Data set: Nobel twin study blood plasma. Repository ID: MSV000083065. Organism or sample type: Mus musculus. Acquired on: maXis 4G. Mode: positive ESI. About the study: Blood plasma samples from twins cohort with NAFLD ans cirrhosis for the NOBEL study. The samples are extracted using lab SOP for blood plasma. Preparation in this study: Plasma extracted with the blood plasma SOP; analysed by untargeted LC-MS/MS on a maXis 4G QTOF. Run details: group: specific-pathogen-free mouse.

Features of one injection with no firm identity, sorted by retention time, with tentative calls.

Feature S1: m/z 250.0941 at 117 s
x 250.0945; intensity 508; assignment C10H12N5O3+ precursor / x 177.0147; intensity 43 / x 174.9100; intensity 35 / x 158.9804; intensity 36 / x 137.0654; intensity 181 / x 136.0625; intensity 999; assignment C5H6N5+ (C5H6O3 lost) / x 119.0384; intensity 48
Result: Ion C10H12N5O3+, likely [M+H]+ of C10H11N5O3; structure open. This scan alone may not settle the call. Estimated probability 0.71.

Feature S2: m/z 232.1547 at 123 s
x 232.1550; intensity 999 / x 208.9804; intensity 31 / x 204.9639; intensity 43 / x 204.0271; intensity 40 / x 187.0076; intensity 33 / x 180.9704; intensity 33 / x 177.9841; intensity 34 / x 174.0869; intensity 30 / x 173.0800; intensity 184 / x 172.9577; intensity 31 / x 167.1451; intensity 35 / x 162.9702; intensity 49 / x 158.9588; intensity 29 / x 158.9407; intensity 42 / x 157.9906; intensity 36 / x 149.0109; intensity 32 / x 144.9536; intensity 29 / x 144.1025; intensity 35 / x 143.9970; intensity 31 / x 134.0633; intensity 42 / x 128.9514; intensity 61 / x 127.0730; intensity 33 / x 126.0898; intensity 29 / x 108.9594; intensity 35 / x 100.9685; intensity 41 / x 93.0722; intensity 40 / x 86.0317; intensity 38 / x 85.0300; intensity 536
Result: The ion is C11H22NO4+.

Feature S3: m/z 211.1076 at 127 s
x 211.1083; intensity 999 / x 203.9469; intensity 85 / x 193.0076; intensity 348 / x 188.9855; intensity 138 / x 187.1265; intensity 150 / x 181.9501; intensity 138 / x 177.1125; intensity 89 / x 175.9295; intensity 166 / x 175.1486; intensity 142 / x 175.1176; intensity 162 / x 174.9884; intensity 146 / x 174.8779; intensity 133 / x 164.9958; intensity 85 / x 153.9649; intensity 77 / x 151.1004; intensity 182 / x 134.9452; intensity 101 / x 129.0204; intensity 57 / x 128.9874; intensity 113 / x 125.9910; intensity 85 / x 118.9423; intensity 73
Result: Best ion formula, uncertain: C10H15N2O3+. Another ion of the same compound would help confirm this. Much of the strong signal is not assigned to this ion.

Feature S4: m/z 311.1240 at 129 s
x 311.1223; intensity 374; assignment C14H19N2O6+ precursor / x 309.0005; intensity 66 / x 294.0969; intensity 72 / x 279.2300; intensity 55 / x 276.8815; intensity 98 / x 258.0393; intensity 79 / x 251.1027; intensity 84 / x 250.0971; intensity 208; assignment C12H14N2O4+• / x 249.0869; intensity 53 / x 248.0809; intensity 62 / x 247.1050; intensity 53 / x 239.0406; intensity 51 / x 231.0477; intensity 56 / x 210.9873; intensity 51 / x 202.0881; intensity 85; assignment C12H12NO2+ (C2H7NO4 lost) / x 195.1011; intensity 61 / x 184.9453; intensity 68 / x 182.0823; intensity 999; assignment C9H12NO3+ (C5H7NO3 lost) / x 165.0545; intensity 303; assignment C9H9O3+ (C5H10N2O3 lost) / x 147.0454; intensity 69; assignment C9H7O2+ (C5H12N2O4 lost) / x 147.0145; intensity 56 / x 137.0432; intensity 68 / x 136.0720; intensity 399 / x 136.0658; intensity 338 / x 123.0450; intensity 129; assignment C7H7O2+ (C7H12N2O4 lost) / x 119.0483; intensity 74 / x 96.0491; intensity 69 / x 84.0466; intensity 163
Result: [M+H]+ of C14H18N2O6; probably Glutamyltyrosine, NC(CCC(=O)NC(Cc1ccc(O)cc1)C(=O)O)C(=O)O or a near isomer. Likely class: Carboxylic acids and derivatives. Estimated probability 0.74.
Structure candidates for C14H18N2O6 [M+H]+, most likely first: Glutamyltyrosine, NC(CCC(=O)NC(Cc1ccc(O)cc1)C(=O)O)C(=O)O 0.44; alpha-Glutamyl-Tyrosine, NC(CCC(=O)O)C(=O)NC(Cc1ccc(O)cc1)C(=O)O 0.18; NC(CCC(=O)NC(Cc1cccc(O)c1)C(=O)O)C(=O)O (in silico) 0.03; none of these 0.35

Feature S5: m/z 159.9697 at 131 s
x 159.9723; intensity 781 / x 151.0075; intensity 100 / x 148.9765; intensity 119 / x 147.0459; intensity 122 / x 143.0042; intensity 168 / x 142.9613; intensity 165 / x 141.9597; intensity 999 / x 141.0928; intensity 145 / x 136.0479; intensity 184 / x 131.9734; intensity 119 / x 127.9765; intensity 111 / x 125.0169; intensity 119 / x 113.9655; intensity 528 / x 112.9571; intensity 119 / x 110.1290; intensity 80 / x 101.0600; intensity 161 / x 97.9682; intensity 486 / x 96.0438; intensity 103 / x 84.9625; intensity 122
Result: Likely inorganic or metal-containing ion. Estimated probability 0.80.

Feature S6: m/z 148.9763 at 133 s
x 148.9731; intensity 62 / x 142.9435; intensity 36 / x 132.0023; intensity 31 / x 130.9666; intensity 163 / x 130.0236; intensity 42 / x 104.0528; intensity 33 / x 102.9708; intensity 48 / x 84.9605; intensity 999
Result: Reads as iron adduct ion (FeC2H7NO3+). Estimated probability 0.96.

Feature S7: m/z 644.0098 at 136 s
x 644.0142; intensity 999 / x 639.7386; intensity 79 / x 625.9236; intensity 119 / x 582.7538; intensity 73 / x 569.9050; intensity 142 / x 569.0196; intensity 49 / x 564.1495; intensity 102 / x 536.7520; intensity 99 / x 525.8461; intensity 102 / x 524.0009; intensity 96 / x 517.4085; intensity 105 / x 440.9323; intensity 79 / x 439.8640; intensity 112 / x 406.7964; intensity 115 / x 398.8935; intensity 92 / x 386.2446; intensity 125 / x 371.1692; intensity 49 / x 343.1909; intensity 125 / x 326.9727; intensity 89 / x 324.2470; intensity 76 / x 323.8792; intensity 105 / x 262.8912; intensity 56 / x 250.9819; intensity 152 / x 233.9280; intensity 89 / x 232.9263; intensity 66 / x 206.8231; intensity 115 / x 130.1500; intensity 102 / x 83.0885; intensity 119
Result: Likely inorganic or metal-containing ion. Estimated probability 0.65.

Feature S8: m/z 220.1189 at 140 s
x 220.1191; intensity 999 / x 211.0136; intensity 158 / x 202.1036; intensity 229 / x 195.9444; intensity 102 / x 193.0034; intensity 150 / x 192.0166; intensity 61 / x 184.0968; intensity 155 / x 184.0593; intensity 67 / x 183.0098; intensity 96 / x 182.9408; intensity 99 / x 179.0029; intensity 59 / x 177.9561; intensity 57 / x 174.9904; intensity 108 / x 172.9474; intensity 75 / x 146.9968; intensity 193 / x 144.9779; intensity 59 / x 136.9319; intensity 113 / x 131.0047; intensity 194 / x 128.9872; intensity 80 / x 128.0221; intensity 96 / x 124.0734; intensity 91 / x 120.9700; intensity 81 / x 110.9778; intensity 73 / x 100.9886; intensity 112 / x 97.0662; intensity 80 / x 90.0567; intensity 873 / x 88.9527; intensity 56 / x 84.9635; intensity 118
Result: The ion is C9H18NO5+. This scan alone may not settle the call. Much of the strong signal is not assigned to this ion.

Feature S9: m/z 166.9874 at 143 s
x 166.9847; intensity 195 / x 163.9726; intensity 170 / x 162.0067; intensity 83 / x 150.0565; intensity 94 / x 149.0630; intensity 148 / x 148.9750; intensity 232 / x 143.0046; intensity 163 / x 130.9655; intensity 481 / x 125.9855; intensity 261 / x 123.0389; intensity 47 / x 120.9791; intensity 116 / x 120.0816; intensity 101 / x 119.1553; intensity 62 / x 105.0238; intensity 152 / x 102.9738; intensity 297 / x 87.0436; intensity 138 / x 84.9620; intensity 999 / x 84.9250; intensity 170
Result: Likely inorganic or metal-containing ion. Estimated probability 0.80.

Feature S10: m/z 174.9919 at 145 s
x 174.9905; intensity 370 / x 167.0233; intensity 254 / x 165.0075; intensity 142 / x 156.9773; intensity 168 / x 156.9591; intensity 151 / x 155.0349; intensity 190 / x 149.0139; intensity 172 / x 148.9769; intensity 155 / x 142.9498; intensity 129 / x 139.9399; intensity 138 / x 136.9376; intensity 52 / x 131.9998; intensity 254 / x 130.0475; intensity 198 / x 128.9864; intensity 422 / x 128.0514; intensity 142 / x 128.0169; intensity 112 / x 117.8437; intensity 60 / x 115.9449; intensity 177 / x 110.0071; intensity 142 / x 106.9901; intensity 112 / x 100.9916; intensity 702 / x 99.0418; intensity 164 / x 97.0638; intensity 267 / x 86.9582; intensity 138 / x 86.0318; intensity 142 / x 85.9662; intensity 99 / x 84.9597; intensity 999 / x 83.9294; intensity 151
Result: Reads as calcium adduct ion (CaC4H7O5+). This scan alone may not settle the call. Estimated probability 0.89.

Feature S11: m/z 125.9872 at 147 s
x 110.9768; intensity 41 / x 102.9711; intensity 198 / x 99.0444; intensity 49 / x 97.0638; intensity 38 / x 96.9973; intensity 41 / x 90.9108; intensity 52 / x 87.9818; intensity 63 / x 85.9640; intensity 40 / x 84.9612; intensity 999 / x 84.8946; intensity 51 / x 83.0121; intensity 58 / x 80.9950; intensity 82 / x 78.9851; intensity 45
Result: Reads as magnesium adduct ion (MgC3H4NOS+). Estimated probability 0.61.

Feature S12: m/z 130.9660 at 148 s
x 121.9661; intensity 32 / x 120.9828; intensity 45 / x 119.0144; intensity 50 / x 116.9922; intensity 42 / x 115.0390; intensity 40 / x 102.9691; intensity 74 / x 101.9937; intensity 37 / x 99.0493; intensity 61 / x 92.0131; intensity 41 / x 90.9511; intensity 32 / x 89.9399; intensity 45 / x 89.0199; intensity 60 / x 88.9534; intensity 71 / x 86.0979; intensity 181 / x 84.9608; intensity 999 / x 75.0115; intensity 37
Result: Likely inorganic or metal-containing ion. Estimated probability 0.80.

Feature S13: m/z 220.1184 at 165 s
x 220.1182; intensity 999; assignment C9H18NO5+ precursor / x 203.1123; intensity 25 / x 203.0208; intensity 24 / x 202.1078; intensity 297; assignment C9H16NO4+ (H2O lost) / x 202.0577; intensity 20 / x 201.0164; intensity 18 / x 193.0462; intensity 49 / x 193.0022; intensity 55 / x 184.0959; intensity 109 / x 184.0578; intensity 21 / x 183.0185; intensity 44 / x 174.9919; intensity 29 / x 166.0918; intensity 23 / x 160.0989; intensity 30 / x 154.9451; intensity 18 / x 142.0888; intensity 51 / x 133.0591; intensity 18 / x 128.9865; intensity 57 / x 124.0748; intensity 65 / x 116.0364; intensity 26 / x 110.9773; intensity 19 / x 103.0777; intensity 63 / x 100.9918; intensity 34 / x 100.0410; intensity 28 / x 98.0254; intensity 80 / x 95.0487; intensity 19; assignment C6H7O+ (C3H11NO4 lost) / x 90.0552; intensity 339; assignment C3H8NO2+ (C6H10O3 lost) / x 87.0793; intensity 17
Result: [M+H]+ of C9H17NO5; best candidate, uncertain: pantothenic acid, CC(C)(CO)C(O)C(=O)NCCC(=O)O. This scan alone may not settle the call. Estimated probability 0.52.
Structure candidates for C9H17NO5 [M+H]+, most likely first: pantothenic acid, CC(C)(CO)C(O)C(=O)NCCC(=O)O 0.52; none of these 0.48

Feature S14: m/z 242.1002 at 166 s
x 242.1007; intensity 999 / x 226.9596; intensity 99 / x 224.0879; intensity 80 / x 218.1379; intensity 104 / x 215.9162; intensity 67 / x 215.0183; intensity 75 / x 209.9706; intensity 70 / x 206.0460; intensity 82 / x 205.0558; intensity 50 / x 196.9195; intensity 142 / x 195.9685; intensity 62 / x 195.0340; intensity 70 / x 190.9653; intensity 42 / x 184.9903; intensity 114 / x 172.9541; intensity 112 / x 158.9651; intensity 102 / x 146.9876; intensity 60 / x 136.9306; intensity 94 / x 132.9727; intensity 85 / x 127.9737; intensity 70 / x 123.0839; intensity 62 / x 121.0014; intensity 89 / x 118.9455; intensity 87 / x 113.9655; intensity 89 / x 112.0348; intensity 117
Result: The ion is C9H17NNaO5+. Another ion of the same compound would help confirm this.

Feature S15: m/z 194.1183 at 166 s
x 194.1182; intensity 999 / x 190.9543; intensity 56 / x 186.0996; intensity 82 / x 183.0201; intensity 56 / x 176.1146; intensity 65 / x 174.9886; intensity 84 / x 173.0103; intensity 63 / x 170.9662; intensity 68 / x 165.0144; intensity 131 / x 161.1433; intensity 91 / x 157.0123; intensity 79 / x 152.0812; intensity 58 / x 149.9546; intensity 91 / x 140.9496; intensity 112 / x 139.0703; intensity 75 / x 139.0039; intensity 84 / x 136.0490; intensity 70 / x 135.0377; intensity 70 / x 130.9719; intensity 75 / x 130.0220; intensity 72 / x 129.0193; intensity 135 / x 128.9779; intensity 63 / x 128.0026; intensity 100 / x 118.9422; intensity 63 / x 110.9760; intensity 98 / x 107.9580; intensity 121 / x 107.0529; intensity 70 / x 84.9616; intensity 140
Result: Best ion formula, uncertain: C11H16NO2+. This scan alone may not settle the call.

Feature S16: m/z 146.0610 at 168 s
x 146.0612; intensity 999; assignment C9H8NO+ precursor / x 131.9506; intensity 22 / x 128.9494; intensity 21 / x 121.9677; intensity 29 / x 119.0693; intensity 44 / x 118.0658; intensity 520; assignment C8H8N+ (CO lost) / x 117.0580; intensity 44 / x 98.9866; intensity 21 / x 91.0561; intensity 107 / x 90.0512; intensity 29 / x 87.0464; intensity 19 / x 87.0093; intensity 19 / x 84.9622; intensity 23
Result: Best ion formula, uncertain: C9H8NO+. This scan alone may not settle the call. Estimated probability 0.75.

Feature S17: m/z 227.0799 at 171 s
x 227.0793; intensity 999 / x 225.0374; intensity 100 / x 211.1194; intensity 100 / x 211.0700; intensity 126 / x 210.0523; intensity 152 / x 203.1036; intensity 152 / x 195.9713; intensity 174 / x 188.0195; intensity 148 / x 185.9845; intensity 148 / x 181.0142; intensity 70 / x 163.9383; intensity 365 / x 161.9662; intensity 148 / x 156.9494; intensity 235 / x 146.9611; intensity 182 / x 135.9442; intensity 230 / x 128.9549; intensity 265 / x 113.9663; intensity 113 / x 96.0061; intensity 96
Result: The ion is C11H12N2NaO2+. Another ion of the same compound would help confirm this. Much of the strong signal is not assigned to this ion.

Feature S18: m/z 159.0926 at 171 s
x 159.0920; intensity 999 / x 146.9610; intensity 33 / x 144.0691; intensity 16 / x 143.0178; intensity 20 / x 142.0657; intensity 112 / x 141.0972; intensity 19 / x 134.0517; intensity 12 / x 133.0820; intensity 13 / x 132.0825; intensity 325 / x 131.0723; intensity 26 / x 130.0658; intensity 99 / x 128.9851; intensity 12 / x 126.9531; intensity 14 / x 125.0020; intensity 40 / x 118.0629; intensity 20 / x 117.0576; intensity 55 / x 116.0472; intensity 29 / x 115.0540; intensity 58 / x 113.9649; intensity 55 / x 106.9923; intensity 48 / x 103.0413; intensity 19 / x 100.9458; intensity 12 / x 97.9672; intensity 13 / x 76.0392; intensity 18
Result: Best ion formula, uncertain: C10H11N2+. This scan alone may not settle the call.

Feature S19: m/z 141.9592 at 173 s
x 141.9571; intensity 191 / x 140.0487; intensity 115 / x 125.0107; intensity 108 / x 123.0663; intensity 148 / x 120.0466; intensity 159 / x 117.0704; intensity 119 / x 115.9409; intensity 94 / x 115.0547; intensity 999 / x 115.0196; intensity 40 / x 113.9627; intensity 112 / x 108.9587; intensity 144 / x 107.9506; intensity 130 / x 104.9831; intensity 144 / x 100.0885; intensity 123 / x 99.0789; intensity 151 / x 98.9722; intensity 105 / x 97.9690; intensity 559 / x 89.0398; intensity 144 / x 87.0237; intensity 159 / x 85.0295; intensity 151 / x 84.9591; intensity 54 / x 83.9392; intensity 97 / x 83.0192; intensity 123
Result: Best ion formula, uncertain: C4NO3S+. Another ion of the same compound would help confirm this.
